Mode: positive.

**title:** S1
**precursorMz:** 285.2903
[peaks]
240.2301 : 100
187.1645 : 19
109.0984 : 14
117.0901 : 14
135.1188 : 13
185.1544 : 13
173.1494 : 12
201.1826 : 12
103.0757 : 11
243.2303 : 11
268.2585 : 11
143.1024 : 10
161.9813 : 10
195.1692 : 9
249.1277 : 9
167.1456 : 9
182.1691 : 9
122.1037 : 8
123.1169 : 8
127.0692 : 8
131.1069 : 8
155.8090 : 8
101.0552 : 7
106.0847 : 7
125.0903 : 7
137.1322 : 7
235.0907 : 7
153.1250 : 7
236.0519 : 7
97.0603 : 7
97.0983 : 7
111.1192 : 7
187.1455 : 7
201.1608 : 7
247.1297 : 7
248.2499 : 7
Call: Best ion formula, uncertain: C17H37N2O+. RT 4.6 min.

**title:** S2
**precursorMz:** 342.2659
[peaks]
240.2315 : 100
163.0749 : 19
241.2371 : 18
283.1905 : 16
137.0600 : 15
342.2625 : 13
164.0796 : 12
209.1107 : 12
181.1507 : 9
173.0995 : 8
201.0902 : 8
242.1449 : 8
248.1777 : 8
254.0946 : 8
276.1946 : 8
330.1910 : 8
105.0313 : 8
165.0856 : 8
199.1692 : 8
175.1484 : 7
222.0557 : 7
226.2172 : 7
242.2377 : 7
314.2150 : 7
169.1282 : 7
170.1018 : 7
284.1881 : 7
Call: Best ion formula, uncertain: C19H36NO4+. A better scan would help confirm this. Confidence 0.69. RT 4.6 min.
Peak assignments: 342.2625 C19H36NO4+ (precursor) | 283.1905 C16H27O4+ (C3H9N lost) | 276.1946 C17H26NO2+ (C2H10O2 lost) | 240.2315 C15H30NO+ | 226.2172 C14H28NO+ | 199.1692 C12H23O2+ | 175.1484 C13H19+ | 163.0749 C10H11O2+ | 137.0600 C8H9O2+ | 105.0313 C7H5O+

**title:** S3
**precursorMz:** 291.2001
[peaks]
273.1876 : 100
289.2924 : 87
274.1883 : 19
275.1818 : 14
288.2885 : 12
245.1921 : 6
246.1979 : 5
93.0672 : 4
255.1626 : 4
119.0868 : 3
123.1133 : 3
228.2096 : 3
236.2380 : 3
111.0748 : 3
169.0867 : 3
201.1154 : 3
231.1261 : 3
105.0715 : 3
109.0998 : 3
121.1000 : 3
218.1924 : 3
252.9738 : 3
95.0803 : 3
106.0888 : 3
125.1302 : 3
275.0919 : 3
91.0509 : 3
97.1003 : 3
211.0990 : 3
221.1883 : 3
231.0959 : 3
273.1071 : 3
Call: Best ion formula, uncertain: C15H31O3S+. A better scan would help confirm this. Some main peaks are unassigned, so the spectrum may be mixed. RT 4.7 min.

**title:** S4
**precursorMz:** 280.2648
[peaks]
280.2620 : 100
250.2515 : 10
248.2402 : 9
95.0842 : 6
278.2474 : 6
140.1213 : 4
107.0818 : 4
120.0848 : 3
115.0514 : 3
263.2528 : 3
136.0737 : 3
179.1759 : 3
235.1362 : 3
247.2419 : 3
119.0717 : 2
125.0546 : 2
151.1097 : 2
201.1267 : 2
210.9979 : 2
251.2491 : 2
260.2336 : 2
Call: Best ion formula, uncertain: C18H34NO+. A better scan would help confirm this. RT 4.7 min.

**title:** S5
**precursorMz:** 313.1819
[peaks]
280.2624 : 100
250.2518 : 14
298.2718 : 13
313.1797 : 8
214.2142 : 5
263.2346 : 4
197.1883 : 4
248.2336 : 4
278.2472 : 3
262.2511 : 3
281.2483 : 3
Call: Best ion formula, uncertain: C15H30NaO3S+. Another ion of the same compound would help confirm this. Some main peaks are unassigned, so the spectrum may be mixed. RT 4.7 min.

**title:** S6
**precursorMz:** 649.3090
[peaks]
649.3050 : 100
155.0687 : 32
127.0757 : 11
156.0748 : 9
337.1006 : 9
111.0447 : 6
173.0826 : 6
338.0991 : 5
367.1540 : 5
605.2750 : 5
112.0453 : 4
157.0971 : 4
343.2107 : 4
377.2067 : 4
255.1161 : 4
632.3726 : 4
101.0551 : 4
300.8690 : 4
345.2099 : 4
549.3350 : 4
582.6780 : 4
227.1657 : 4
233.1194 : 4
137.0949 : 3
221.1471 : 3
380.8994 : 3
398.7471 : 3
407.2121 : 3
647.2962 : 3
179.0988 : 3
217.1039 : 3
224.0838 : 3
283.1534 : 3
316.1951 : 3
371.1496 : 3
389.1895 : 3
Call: Best ion formula, uncertain: C30H49O15+. Another ion of the same compound would help confirm this. Confidence 0.82. RT 4.8 min.
Peak assignments: 649.3050 C30H49O15+ (precursor) | 605.2750 C28H45O14+ (C2H4O lost) | 371.1496 C14H27O11+ | 367.1540 C15H27O10+ | 343.2107 C18H31O6+ | 283.1534 C15H23O5+ | 255.1161 C20H15+ | 217.1039 C10H17O5+ | 155.0687 C8H11O3+ | 137.0949 C9H13O+ | 127.0757 C7H11O2+ | 111.0447 C6H7O2+

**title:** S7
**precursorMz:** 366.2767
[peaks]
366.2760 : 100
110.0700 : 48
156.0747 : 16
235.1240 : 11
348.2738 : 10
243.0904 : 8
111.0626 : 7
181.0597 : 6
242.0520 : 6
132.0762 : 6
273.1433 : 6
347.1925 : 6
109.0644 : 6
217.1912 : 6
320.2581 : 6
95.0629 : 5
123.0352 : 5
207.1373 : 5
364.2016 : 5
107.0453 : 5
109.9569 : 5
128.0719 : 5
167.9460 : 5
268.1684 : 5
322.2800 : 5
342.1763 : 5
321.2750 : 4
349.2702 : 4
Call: [M+H]+ of C20H35N3O3; a weak lead is His-C14:0, CCCCCCCCCCCCCC(=O)NC(Cc1ncc[nH]1)C(=O)O or something close to it. Likely class: Carboxylic acids and derivatives. Confidence 0.58. RT 4.9 min.
Peak assignments: 366.2760 C20H36N3O3+ (precursor) | 322.2800 C19H36N3O+ (CO2 lost) | 217.1912 C11H25N2O2+ | 207.1373 C13H19O2+ | 181.0597 C8H9N2O3+ | 156.0747 C6H10N3O2+ | 132.0762 C4H10N3O2+ | 110.0700 C5H8N3+ | 109.0644 C7H9O+ | 107.0453 C2H7N2O3+
Chance of each structure for C20H35N3O3 [M+H]+: 0.22 C14:0 N-Acyl Histidine, CCCCCCCCCCCCCC(=O)NC(Cc1cnc[nH]1)C(=O)O | 0.05 CCCCCCCCCCCC(=O)NC(Cc1cnc[nH]1)C(=O)OCC | 0.04 His-C14:0, CCCCCCCCCCCCCC(=O)NC(Cc1ncc[nH]1)C(=O)O | 0.69 something else

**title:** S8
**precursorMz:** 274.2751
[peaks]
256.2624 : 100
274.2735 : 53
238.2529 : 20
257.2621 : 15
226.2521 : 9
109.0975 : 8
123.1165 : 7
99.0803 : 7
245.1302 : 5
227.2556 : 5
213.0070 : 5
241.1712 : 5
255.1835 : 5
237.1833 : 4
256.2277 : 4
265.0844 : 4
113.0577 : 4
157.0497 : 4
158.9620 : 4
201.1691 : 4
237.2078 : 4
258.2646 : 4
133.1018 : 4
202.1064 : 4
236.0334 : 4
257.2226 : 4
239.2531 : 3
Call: Best ion formula, uncertain: C16H36NO2+. Confidence 0.83. RT 4.9 min.
Peak assignments: 274.2735 C16H36NO2+ (precursor) | 256.2624 C16H34NO+ (H2O lost) | 238.2529 C16H32N+ (2 H2O lost) | 226.2521 C15H32N+ (CH4O2 lost) | 123.1165 C9H15+ | 99.0803 C6H11O+

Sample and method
Source: Homo sapiens
Acquired on: maXis
Sample: material: skin swab
Study: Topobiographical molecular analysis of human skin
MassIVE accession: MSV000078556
